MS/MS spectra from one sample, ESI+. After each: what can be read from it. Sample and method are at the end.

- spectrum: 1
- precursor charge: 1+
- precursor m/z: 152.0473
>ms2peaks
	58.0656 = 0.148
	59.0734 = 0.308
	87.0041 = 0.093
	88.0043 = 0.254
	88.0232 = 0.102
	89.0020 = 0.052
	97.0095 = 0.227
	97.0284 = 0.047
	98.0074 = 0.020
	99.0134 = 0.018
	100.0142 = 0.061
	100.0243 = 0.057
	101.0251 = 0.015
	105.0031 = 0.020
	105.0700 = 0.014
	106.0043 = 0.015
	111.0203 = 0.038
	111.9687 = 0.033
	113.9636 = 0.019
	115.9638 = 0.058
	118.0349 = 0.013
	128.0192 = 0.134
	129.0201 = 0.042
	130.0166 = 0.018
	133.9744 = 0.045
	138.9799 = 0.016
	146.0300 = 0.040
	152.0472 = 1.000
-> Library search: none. No confident formula. Small ions: 97.0284 C5H5O2+, 58.0656 C3H8N+. Elutes at 400 s.

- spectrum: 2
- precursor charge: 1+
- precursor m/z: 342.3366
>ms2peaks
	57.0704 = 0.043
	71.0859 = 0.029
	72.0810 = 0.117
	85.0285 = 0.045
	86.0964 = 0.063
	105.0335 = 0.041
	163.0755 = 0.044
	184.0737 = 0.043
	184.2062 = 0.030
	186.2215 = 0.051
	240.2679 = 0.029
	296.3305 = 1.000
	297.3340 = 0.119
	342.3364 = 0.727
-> Peaks explained: 296.3305 C20H42N+, 186.2215 C12H28N+, 86.0964 C5H12N+, 85.0285 C4H5O2+, 72.0810 C4H10N+, 57.0704 C4H9+. Tentatively 2-(hexadecylamino)-3-methylbutanoic acid, CCCCCCCCCCCCCCCCNC(C(=O)O)C(C)C or a related isomer (C21H43NO2, [M+H]+). Likely class: Carboxylic acids and derivatives. Estimated probability 0.70. Elutes at 401 s.
Ranked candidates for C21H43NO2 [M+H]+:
  2-(hexadecylamino)-3-methylbutanoic acid, CCCCCCCCCCCCCCCCNC(C(=O)O)C(C)C, p=0.70
  CCCCCCCCCCCCCCCNC(C(=O)O)C(C)CC, p=0.12
  other, p=0.18

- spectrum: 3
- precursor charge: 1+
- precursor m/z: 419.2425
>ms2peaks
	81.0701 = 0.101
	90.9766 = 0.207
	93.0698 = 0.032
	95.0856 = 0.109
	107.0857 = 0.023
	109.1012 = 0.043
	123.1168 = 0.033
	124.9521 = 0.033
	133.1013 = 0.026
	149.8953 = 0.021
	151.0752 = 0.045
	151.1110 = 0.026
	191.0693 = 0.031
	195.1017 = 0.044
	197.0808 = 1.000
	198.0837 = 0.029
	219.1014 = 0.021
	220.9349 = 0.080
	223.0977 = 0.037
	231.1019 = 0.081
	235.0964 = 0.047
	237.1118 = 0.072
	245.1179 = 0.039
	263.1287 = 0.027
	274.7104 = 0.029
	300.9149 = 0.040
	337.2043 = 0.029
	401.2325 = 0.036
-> C24H35O6+; most likely C24H34O6 as [M+H]+. No structure assigned. Estimated probability 0.71. Elutes at 401 s.

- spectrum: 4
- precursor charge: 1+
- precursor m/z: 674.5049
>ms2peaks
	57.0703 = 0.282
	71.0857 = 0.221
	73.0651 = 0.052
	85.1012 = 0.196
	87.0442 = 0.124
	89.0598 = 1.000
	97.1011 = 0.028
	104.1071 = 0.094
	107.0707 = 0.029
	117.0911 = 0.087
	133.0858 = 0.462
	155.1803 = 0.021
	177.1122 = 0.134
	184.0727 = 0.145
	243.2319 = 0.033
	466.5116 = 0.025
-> Fragments: 177.1122 C8H17O4+, 133.0858 C6H13O3+, 89.0598 C4H9O2+, 85.1012 C6H13+, 71.0857 C5H11+, 57.0703 C4H9+. Tentatively CCCCCCCCCCCOCCOCCOCCOCCOCCOCCOCCOCCOCCOCCOCCO or a related isomer (C33H68O12, [M+NH4]+). Likely class: Organooxygen compounds. Estimated probability 0.66. Elutes at 402 s.
Ranked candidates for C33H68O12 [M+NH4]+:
  CCCCCCCCCCCOCCOCCOCCOCCOCCOCCOCCOCCOCCOCCOCCO, p=0.66
  other, p=0.34

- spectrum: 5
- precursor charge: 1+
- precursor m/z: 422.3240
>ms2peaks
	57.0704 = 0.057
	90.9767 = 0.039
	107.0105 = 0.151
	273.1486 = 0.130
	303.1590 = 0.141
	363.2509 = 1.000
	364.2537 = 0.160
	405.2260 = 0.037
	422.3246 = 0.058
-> Fragments: 363.2509 C20H36NaO4+, 107.0105 C4H4NaO2+. Likely the lipid CAR 16:0 (C23H45NO4, [M+Na]+). Estimated probability 0.78. Elutes at 402 s.

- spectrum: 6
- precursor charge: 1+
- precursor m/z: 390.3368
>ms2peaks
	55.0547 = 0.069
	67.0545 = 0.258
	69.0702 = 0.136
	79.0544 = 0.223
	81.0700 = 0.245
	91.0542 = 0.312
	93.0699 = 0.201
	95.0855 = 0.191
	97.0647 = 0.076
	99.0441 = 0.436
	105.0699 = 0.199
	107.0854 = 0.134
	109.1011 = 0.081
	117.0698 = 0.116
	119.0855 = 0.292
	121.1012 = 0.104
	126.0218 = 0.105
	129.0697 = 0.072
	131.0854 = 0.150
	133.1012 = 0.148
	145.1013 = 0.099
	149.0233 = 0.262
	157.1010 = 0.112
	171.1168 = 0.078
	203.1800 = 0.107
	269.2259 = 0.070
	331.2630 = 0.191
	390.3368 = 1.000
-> Peaks explained: 119.0855 C9H11+, 99.0441 C5H7O2+, 91.0542 C7H7+, 81.0700 C6H9+, 79.0544 C6H7+, 67.0545 C5H7+. Likely the lipid FA 20:4 ester of choline (C25H44NO2, [M]+). Estimated probability 0.72. Elutes at 403 s.

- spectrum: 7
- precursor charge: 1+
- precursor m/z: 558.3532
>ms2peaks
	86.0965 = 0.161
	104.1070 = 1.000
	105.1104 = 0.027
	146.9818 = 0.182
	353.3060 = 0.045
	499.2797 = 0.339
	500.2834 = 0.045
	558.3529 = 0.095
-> Peaks explained: 499.2797 C24H45NaO7P+, 146.9818 C2H5NaO4P+, 104.1070 C5H14NO+, 86.0965 C5H12N+. Tentatively the lipid LPC 19:1 (C27H54NO7P, [M+Na]+). Estimated probability 0.51. Elutes at 404 s.

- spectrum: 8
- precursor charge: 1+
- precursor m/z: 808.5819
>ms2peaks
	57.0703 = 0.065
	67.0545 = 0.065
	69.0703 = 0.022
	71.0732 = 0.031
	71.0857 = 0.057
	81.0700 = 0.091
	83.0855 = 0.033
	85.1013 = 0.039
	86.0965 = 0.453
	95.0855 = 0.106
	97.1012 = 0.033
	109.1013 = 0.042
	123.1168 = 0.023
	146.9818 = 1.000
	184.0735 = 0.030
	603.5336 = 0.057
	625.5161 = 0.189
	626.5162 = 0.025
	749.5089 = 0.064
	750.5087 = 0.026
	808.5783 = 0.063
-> C44H84NNaO8P+; most likely C44H84NO8P as [M+Na]+. No structure assigned. Likely class: Glycerophospholipids. Estimated probability 0.73. Elutes at 404 s.

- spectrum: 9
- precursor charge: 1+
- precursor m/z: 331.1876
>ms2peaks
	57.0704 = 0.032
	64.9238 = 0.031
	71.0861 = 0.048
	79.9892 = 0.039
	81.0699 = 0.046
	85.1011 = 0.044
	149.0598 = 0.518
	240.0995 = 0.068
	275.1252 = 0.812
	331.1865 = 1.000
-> Best ion formula, uncertain: C18H28NaO4+. This scan alone may not settle the call. Estimated probability 0.87. Elutes at 404 s.

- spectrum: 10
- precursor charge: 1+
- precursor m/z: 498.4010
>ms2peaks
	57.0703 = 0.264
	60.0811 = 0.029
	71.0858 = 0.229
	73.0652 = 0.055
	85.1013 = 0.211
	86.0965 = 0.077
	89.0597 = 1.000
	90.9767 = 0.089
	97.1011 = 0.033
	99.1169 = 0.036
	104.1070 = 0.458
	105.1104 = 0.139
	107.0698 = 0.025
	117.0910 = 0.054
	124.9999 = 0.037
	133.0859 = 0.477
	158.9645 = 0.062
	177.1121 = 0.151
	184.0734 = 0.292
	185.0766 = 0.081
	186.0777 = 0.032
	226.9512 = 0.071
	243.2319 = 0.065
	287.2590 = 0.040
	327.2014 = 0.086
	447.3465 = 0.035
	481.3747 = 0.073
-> Best ion formula, uncertain: C25H56NO8+. Estimated probability 0.68. Elutes at 405 s.

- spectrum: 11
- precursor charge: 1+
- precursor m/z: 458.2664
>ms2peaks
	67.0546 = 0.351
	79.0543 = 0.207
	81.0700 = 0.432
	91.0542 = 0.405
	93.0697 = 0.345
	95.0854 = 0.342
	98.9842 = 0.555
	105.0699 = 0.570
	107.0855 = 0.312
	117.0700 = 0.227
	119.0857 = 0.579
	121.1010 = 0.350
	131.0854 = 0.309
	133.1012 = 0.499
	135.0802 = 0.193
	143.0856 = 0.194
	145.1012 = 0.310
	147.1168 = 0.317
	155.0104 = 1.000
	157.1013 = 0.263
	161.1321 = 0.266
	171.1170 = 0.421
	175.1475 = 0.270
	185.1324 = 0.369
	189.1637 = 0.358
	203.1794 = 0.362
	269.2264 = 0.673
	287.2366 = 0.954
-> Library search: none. Tentative formulas, best first: C23H41NO6P+ 0.81. The first would be C23H40NO6P as [M+H]+. Small ions: 171.1170 C13H15+, 133.1012 C10H13+, 119.0857 C9H11+, 105.0699 C8H9+, 81.0700 C6H9+. Elutes at 405 s.

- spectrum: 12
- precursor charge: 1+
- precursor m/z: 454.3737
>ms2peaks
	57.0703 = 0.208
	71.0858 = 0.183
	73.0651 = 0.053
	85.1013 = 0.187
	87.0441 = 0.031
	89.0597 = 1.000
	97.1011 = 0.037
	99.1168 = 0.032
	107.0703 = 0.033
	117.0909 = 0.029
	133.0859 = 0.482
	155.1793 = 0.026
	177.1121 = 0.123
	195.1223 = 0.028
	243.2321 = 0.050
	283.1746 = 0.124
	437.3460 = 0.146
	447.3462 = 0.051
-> Peaks explained: 133.0859 C6H13O3+, 89.0597 C4H9O2+, 85.1013 C6H13+, 57.0703 C4H9+. Tentatively CCCCCCCCCCCOCCOCCOCCOCCOCCOCCO or a related isomer (C23H48O7, [M+NH4]+). Likely class: Organooxygen compounds. Estimated probability 0.67. Elutes at 405 s.
Ranked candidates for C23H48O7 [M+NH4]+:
  CCCCCCCCCCCOCCOCCOCCOCCOCCOCCO, p=0.67
  other, p=0.33

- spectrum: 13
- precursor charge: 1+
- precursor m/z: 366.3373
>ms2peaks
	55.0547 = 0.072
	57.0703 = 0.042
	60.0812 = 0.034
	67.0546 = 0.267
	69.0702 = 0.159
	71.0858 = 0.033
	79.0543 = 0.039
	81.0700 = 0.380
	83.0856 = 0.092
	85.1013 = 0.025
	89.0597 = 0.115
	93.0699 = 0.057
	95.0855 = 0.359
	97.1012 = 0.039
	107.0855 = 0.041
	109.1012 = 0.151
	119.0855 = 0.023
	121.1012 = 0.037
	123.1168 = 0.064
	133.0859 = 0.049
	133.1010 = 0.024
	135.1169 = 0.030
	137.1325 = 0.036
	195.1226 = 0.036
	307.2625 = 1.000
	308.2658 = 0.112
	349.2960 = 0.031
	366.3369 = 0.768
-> Fragment formulas: 307.2625 C20H35O2+, 81.0700 C6H9+. Tentatively the lipid FA 18:2 ester of choline (C23H44NO2, [M]+). Estimated probability 0.65. Elutes at 406 s.

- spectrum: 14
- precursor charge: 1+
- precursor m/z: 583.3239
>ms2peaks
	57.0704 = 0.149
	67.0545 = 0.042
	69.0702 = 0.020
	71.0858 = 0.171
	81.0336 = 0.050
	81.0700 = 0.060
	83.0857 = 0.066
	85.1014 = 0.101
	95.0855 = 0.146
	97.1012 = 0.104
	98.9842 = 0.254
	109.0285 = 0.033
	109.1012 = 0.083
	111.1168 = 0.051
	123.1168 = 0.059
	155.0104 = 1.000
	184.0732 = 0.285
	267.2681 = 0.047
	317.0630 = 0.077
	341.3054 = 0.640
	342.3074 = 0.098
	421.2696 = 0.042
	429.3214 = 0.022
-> Peaks explained: 341.3054 C21H41O3+, 155.0104 C3H8O5P+, 98.9842 H4O4P+, 71.0858 C5H11+. Likely the lipid LPI 18:0 (C27H53O12P, [M+H-H2O]+). Estimated probability 0.80. Elutes at 406 s.

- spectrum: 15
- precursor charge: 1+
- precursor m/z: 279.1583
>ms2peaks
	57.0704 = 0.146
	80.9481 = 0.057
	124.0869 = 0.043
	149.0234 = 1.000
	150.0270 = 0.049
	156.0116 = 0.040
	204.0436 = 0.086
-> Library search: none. Tentative formulas, best first: C16H23O4+ 0.32. Small ions: 57.0704 C4H9+. Elutes at 406 s.

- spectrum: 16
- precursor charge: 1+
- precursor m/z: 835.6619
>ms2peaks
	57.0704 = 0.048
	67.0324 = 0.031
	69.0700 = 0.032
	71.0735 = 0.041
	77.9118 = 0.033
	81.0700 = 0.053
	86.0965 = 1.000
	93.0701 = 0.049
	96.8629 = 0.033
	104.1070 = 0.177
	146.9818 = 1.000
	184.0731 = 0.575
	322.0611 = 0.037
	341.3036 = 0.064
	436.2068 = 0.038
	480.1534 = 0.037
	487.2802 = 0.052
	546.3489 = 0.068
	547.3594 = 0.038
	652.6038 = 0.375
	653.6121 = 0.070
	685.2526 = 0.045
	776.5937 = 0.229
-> Fragments: 146.9818 C2H5NaO4P+, 86.0965 C5H12N+. C47H93N2NaO6P+; most likely C47H93N2O6P as [M+Na]+. No structure assigned. Likely class: Sphingolipids. Estimated probability 0.87. Elutes at 407 s.

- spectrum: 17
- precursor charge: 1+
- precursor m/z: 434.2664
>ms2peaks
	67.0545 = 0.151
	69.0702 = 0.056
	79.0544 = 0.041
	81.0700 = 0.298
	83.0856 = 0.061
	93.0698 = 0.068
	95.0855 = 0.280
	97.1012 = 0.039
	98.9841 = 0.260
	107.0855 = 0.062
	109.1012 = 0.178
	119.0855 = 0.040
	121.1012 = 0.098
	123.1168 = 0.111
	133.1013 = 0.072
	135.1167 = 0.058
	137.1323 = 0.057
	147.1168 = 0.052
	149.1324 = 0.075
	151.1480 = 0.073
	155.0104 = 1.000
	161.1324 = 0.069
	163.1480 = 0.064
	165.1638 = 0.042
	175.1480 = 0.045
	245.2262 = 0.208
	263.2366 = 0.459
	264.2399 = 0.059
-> Best ion formula, uncertain: C21H41NO6P+. Estimated probability 0.53. Elutes at 407 s.
Ranked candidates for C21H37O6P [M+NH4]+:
  CPA(18:2(9Z,12Z)/0:0), CCCCCC=CCC=CCCCCCCCC(=O)OCC1COP(=O)(O)O1, p=0.44
  other, p=0.56

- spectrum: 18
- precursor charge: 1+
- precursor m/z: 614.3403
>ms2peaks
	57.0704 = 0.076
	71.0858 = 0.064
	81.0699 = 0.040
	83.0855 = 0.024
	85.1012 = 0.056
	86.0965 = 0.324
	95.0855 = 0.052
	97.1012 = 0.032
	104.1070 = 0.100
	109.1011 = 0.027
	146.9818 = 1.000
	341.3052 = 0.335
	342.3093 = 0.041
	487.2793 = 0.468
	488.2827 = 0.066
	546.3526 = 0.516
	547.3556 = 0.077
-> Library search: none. No confident formula. Small ions: 104.1070 C5H14NO+, 86.0965 C5H12N+, 85.1012 C6H13+, 71.0858 C5H11+, 57.0704 C4H9+. Elutes at 408 s.

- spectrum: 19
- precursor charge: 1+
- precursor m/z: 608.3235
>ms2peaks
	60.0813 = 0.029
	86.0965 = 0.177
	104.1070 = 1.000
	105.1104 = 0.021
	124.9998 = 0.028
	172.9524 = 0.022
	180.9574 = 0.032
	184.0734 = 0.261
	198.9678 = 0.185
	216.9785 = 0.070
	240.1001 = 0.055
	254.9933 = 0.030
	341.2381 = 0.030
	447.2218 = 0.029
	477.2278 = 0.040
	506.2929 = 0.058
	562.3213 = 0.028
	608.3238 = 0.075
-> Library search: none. No confident formula. Small ions: 104.1070 C5H14NO+, 86.0965 C5H12N+. Elutes at 408 s.
